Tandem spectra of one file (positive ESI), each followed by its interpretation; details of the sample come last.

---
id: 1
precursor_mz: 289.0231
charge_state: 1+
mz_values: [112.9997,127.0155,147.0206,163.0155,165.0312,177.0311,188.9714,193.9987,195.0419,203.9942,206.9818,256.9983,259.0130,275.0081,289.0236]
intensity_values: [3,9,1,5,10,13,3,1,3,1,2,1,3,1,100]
ann: ["CH6O4P+ (loss of C6H9O4P)","C2H8O4P+ (loss of C5H7O4P)","C5H8O3P+ (loss of C2H7O5P)","C5H8O4P+ (loss of C2H7O4P)","C5H10O4P+ (loss of C2H5O4P)","C6H10O4P+ (loss of CH5O4P)","C2H7O6P2+ (loss of C5H8O2)",null,"C6H12O5P+ (loss of CH3O3P)",null,"C2H9O7P2+ (loss of C5H6O)",null,"C6H13O7P2+ (loss of CH2O)","C6H13O8P2+ (loss of CH2)","precursor"]
Interpretation: [M+H]+ of C7H14O8P2, probably COP1(=O)OCC2(CO1)COP(=O)(OC)OC2. RT = 2.3 min.
Chance of each structure for C7H14O8P2 [M+H]+: COP1(=O)OCC2(CO1)COP(=O)(OC)OC2 (78%); not listed (22%)

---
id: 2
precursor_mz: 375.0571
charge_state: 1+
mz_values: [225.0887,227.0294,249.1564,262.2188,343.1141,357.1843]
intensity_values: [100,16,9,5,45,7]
ann: ["C8H18O5P+ (loss of CH4NaO5P)","C4H13NaO7P+ (loss of C5H9O3P)",null,null,null,null]
Interpretation: Likely formula C9H22O10P2 ([M+Na]+, ion C9H22NaO10P2+). Another ion of the same compound would help confirm this. RT = 2.5 min

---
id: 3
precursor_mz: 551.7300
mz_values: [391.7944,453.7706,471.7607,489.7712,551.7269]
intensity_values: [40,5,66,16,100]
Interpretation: Likely inorganic or metal-containing ion. RT = 2.2 min

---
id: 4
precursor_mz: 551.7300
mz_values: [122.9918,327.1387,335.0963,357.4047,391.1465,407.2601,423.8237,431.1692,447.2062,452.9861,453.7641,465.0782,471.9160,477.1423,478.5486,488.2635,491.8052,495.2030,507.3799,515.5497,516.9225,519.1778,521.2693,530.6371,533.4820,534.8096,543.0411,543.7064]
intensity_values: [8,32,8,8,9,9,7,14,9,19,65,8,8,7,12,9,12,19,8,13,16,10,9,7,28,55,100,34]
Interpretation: Likely inorganic or metal-containing ion. This scan alone may not settle the call. RT = 2.2 min

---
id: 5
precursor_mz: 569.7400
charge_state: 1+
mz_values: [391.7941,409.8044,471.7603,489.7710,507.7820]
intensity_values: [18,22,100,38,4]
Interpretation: Likely inorganic or metal-containing ion. RT = 2.0 min

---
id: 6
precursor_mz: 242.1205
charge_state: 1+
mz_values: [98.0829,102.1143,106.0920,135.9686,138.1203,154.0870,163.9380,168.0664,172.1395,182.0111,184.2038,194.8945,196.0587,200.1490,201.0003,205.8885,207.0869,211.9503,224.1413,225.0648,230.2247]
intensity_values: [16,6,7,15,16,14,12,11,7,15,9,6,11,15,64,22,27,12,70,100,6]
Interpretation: Ion formula probably C12H20NO2S+. This scan alone may not settle the call. Much of the strong signal is not assigned to this ion. RT = 2.1 min

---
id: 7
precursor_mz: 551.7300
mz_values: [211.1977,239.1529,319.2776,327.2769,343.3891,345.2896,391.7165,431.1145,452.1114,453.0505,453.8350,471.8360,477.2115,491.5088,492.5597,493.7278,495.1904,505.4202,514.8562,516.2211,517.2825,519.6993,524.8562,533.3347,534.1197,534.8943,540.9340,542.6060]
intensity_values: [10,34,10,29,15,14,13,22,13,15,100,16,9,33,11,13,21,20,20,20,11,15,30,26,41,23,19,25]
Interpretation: Likely inorganic or metal-containing ion. This scan alone may not settle the call. RT = 2.0 min

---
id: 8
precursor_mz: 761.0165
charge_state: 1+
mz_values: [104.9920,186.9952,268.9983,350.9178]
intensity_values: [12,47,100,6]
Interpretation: Likely salt cluster ion: C18H27O18Na10+. RT = 2.7 min

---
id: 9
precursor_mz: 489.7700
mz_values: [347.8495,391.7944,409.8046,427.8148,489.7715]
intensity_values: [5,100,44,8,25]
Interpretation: Likely inorganic or metal-containing ion. RT = 2.1 min

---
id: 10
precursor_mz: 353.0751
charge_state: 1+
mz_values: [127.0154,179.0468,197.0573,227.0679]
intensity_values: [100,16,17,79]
ann: ["C2H8O4P+","C6H12O4P+ (loss of C3H11O6P)","C6H14O5P+ (loss of C3H9O5P)","C7H16O6P+ (loss of C2H7O4P)"]
Interpretation: Likely formula C9H22O10P2 ([M+H]+, ion C9H23O10P2+). RT = 2.5 min.
Chance of each structure for C9H22O10P2 [M+H]+: COP(=O)(OC)OCC(CO)(CO)COP(=O)(OC)OC (in silico) (18%); not listed (82%)

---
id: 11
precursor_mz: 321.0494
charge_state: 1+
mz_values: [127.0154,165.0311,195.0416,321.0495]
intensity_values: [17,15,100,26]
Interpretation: Candidate ion formulas, none certain: C13H15NaO6P+ 0.20. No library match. RT = 2.8 min

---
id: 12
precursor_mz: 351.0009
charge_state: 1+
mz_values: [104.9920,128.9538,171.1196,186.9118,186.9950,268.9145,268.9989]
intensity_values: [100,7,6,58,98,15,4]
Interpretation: Likely salt cluster ion: C8H12O8Na5+. RT = 2.9 min

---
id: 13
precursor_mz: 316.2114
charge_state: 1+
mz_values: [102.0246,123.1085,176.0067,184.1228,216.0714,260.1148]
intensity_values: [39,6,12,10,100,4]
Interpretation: Composition C16H30NO5+; not identified further. This scan alone may not settle the call. Much of the strong signal is not assigned to this ion. RT = 3.1 min

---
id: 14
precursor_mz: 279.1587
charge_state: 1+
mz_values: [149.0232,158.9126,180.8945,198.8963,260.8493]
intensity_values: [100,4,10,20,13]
ann: ["C8H5O3+ (loss of C8H18O)",null,null,null,null]
Interpretation: Likely formula C16H22O4 ([M+H]+, ion C16H23O4+). RT = 2.1 min.
Chance of each structure for C16H22O4 [M+H]+: Dibutyl phthalate, CCCCOC(=O)c1ccccc1C(=O)OCCCC (14%); Diisobutyl phthalate, CC(C)COC(=O)c1ccccc1C(=O)OCC(C)C (6%); Octyl hydrogen phthalate, CCCCCCCCOC(=O)c1ccccc1C(=O)O (5%); 2-Methyl butyl propyl phthalate, CCCOC(=O)c1ccccc1C(=O)OCC(C)CC (3%); not listed (72%)

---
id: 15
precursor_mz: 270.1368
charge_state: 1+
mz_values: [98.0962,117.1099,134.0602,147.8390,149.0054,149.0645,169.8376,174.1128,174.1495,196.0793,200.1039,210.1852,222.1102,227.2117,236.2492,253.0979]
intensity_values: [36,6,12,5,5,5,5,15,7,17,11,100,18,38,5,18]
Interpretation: Fragments with one fitting formula: 98.0962 C6H12N+. Formula: undetermined. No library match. RT = 3.0 min

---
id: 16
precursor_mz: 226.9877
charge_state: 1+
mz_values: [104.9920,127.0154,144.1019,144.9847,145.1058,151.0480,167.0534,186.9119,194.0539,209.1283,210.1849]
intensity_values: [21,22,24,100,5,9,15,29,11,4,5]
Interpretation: Likely salt cluster ion: C4H7O5Na4+. This scan alone may not settle the call. RT = 2.8 min

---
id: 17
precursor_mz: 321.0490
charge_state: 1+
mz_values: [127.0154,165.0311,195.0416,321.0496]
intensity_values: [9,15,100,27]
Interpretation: Candidate ion formulas, none certain: C8H19O9P2+ 0.87. Top candidate: [M+H]+ of C8H18O9P2. Assuming C8H19O9P2+: main product ions: 195.0416 C6H12O5P+, 165.0311 C5H10O4P+, 127.0154 C2H8O4P+. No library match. RT = 2.4 min

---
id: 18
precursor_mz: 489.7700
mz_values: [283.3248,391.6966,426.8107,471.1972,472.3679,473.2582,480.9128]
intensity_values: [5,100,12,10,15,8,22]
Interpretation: Likely inorganic or metal-containing ion. This scan alone may not settle the call. RT = 2.1 min

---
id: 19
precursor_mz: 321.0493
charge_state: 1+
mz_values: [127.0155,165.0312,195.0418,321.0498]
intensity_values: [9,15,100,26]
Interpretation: Candidate ion formulas, none certain: C8H19O9P2+ 0.74; C14H15ClNaO5+ 0.16. Top candidate: [M+H]+ of C8H18O9P2. Assuming C8H19O9P2+: assigned ions: 195.0418 C6H12O5P+, 165.0312 C5H10O4P+, 127.0155 C2H8O4P+. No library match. RT = 2.6 min

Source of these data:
MS platform: LTQ Velos ETD
Method: LC-MS/MS lipidomics, positive mode
Run type: pooled QC
Study: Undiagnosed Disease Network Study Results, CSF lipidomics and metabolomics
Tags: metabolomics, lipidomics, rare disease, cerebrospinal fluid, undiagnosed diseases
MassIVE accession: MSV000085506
